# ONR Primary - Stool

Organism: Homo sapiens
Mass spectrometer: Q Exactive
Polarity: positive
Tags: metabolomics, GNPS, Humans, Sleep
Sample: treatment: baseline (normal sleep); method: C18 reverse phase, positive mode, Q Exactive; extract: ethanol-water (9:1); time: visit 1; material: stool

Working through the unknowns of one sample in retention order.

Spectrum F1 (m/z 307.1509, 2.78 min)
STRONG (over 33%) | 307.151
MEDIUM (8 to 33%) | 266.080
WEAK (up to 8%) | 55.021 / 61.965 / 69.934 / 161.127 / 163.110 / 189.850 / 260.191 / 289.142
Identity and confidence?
Composition C15H24NaO5+; not identified further. This scan alone may not settle the call.

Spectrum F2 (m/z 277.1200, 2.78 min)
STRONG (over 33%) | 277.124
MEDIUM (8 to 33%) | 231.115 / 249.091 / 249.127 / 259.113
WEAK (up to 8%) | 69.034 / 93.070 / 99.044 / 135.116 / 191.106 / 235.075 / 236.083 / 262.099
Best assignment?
Precursor loses CH2O2 to 231.115. By mass alone: 99.044 C5H7O2+, 93.070 C7H9+.

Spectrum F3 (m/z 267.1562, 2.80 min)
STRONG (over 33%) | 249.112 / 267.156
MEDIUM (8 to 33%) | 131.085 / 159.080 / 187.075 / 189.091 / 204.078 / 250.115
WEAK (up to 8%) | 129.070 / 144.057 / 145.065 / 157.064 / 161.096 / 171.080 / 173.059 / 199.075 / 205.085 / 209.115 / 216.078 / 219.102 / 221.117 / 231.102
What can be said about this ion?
No annotation.

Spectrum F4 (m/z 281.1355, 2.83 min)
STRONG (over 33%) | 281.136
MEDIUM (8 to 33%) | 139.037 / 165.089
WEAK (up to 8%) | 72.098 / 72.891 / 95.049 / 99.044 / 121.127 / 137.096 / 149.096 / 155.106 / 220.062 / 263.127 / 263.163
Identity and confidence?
C13H22NaO5+; most likely C13H22O5 as [M+Na]+. No structure assigned. Confidence 0.70.
Peak assignments: 281.136 precursor; 165.089 C8H14NaO2+ loss of C5H8O3; 155.106 C9H15O2+ loss of C4H7NaO3; 149.096 C10H13O+ loss of C3H9NaO4; 139.037 C5H8NaO3+ loss of C8H14O2; 137.096 C9H13O+ loss of C4H9NaO4; 99.044 C5H7O2+ loss of C8H15NaO3; 95.049 C6H7O+ loss of C7H15NaO4

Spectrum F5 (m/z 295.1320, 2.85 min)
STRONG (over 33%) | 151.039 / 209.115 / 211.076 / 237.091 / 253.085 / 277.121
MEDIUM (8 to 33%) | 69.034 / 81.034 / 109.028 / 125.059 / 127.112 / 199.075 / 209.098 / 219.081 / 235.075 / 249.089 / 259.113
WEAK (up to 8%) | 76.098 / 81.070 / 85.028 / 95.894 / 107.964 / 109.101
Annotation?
C19H19O3+; most likely C19H18O3 as [M+H]+. No structure assigned. Confidence 0.89.
Structure candidates for C19H18O3 [M+H]+, most likely first: O=C1C=CCCc2ccc(O)c(c2)-c2cc(ccc2O)CC1: 31%; O=C1C=CCCCc2ccc(O)c(c2)-c2cc(ccc2O)C1: 9%; something else: 60%
Peak assignments: 253.085 C16H13O3+ loss of C3H6; 237.091 C16H13O2+ loss of C3H6O; 235.075 C16H11O2+ loss of C3H8O; 219.081 C16H11O+ loss of C3H8O2; 211.076 C14H11O2+ loss of C5H8O; 199.075 C13H11O2+ loss of C6H8O; 151.039 C8H7O3+ loss of C11H12; 125.059 C7H9O2+ loss of C12H10O; 109.101 C8H13+ loss of C11H6O3; 109.028 C6H5O2+ loss of C13H14O; 85.028 C4H5O2+; 81.070 C6H9+; 81.034 C5H5O+; 69.034 C4H5O+

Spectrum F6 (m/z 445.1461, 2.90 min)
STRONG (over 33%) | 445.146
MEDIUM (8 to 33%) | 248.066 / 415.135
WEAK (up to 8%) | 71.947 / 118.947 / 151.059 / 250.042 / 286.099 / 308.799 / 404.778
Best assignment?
Ion formula probably C21H26NaO9+. This scan alone may not settle the call.

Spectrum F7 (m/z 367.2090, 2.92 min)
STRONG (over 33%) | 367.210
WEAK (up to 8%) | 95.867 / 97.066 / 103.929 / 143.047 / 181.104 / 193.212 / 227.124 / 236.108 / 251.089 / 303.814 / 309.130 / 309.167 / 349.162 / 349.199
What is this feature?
Ion formula probably C18H32NaO6+. This scan alone may not settle the call. Confidence 0.73.
Peak assignments: 367.210 precursor; 349.199 C18H30NaO5+ loss of H2O; 309.167 C15H26NaO5+ loss of C3H6O; 309.130 C14H22NaO6+ loss of C4H10; 251.089 C11H16NaO5+ loss of C7H16O; 97.066 C6H9O+

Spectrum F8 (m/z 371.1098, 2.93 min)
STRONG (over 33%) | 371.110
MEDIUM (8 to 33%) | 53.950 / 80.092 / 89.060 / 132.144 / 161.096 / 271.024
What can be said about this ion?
Ion formula probably C18H20NaO7+. Another ion of the same compound would help confirm this.

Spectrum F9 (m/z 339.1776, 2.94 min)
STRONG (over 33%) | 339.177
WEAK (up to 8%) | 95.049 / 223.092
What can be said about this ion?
Ion formula probably C16H28NaO6+. This scan alone may not settle the call.

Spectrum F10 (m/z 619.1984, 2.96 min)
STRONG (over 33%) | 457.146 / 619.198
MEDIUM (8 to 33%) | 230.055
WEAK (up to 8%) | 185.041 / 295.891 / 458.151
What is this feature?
C28H36NaO14+; most likely C28H36O14 as [M+Na]+. No structure assigned. Confidence 0.78.
Structure candidates for C28H36O14 [M+Na]+, most likely first: COc1cc(C(=O)C2COC(c3cc(OC)c(OC4OC(CO)C(O)C(O)C4O)c(OC)c3)C2CO)cc(OC)c1O: 24%; something else: 76%
Peak assignments: 619.198 precursor; 457.146 C22H26NaO9+ loss of C6H10O5; 230.055 C11H11NaO4+•

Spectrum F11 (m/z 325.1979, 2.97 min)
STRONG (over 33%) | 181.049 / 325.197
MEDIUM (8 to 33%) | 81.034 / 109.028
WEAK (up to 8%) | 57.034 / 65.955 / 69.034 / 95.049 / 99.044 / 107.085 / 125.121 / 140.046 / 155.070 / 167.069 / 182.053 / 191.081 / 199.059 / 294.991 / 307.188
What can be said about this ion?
By mass alone: 109.028 C6H5O2+, 99.044 C5H7O2+, 95.049 C6H7O+, 81.034 C5H5O+, 69.034 C4H5O+.

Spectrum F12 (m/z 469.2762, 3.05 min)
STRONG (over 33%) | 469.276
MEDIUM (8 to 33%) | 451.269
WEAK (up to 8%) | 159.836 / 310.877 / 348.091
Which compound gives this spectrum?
Ion formula probably C21H37N6O6+.

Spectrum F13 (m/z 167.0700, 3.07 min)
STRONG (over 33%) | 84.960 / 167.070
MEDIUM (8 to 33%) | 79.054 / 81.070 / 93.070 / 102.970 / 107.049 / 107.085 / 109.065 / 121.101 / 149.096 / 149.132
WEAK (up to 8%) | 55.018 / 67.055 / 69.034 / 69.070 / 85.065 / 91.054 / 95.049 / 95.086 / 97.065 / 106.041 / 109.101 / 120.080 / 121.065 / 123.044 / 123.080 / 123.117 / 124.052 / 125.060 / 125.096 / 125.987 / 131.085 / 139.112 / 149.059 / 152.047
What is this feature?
Composition C9H11O3+; not identified further. May be an in-source fragment.

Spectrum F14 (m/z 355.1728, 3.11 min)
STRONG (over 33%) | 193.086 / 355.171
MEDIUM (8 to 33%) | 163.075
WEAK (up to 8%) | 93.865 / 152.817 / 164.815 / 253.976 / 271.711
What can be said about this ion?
Ion formula probably C16H28NaO7+. Another ion of the same compound would help confirm this. Confidence 0.56.
Peak assignments: 355.171 precursor; 193.086 C11H13O3+ loss of C5H15NaO4; 163.075 C10H11O2+ loss of C6H17NaO5

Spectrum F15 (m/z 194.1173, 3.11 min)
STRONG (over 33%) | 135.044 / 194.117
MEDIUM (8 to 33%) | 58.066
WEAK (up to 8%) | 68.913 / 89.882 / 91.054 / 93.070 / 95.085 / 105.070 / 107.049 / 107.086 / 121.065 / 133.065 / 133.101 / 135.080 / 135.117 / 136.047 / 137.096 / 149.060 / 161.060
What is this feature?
C11H16NO2+; most likely C11H16NO2 as [M]+. No structure assigned. Confidence 0.84.
Structure candidates for C11H16NO2 [M]+, most likely first: (4-carboxyphenyl)methyl-trimethylazanium, C[N+](C)(C)Cc1ccc(C(=O)O)cc1: 51%; (3-carboxyphenyl)methyl-trimethylazanium, C[N+](C)(C)Cc1cccc(C(=O)O)c1: 6%; something else: 43%
Peak assignments: 194.117 precursor; 135.080 C9H11O+ loss of C2H5NO; 135.044 C8H7O2+ loss of C3H9N; 133.065 C9H9O+ loss of C2H7NO; 107.086 C8H11+ loss of C3H5NO2; 107.049 C7H7O+ loss of C4H9NO; 105.070 C8H9+ loss of C3H7NO2; 58.066 C3H8N+ loss of C8H8O2

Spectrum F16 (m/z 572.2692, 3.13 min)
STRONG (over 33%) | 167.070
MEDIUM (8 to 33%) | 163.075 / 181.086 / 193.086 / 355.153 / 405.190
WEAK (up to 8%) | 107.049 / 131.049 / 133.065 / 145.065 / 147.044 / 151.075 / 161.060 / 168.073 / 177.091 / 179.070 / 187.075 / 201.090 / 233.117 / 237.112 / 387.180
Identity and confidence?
[M+NH4]+ of C27H38O12; a weak lead is Ssioriside, COc1cc(CC(CO)C(COC2OCC(O)C(O)C2O)Cc2cc(OC)c(O)c(OC)c2)cc(OC)c1O or something close to it. Confidence 0.69.
Structure candidates for C27H38O12 [M+NH4]+, most likely first: Ssioriside, COc1cc(CC(CO)C(COC2OCC(O)C(O)C2O)Cc2cc(OC)c(O)c(OC)c2)cc(OC)c1O: 69%; something else: 31%
Peak assignments: 405.190 C22H29O7+ loss of C5H13NO5; 237.112 C13H17O4+; 193.086 C11H13O3+; 181.086 C10H13O3+; 167.070 C9H11O3+; 163.075 C10H11O2+; 161.060 C10H9O2+; 131.049 C9H7O+
